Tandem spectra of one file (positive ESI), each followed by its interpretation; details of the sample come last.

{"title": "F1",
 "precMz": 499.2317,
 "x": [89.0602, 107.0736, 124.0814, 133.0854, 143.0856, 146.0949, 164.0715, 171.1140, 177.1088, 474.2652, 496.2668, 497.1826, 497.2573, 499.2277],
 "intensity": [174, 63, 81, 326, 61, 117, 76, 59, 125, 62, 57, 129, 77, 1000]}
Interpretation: Tentative composition C26H36NaO8+. Another ion of the same compound would help confirm this. RT 156 s.

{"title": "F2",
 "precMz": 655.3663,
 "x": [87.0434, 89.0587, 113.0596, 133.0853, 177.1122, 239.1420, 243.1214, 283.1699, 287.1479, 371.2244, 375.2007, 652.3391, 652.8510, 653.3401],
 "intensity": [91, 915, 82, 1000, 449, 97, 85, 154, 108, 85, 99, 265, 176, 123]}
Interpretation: Fragments with one fitting formula: 133.0853 C6H13O3+, 113.0596 C6H9O2+, 87.0434 C4H7O2+. No formula scored well. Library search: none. RT 157 s.

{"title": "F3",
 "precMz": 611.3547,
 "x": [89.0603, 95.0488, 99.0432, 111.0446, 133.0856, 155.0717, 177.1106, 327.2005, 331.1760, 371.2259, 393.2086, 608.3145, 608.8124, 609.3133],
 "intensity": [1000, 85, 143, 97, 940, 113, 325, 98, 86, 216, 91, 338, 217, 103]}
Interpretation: Fragments with one fitting formula: 133.0856 C6H13O3+, 95.0488 C6H7O+. No formula scored well. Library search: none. RT 156 s.

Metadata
Species: Homo sapiens
MS platform: maXis
Study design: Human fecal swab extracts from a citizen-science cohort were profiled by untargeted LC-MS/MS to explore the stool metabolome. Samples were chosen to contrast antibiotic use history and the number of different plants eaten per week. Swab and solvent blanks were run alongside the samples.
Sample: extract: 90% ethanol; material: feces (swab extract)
Project: AMG 500 09202016
Repository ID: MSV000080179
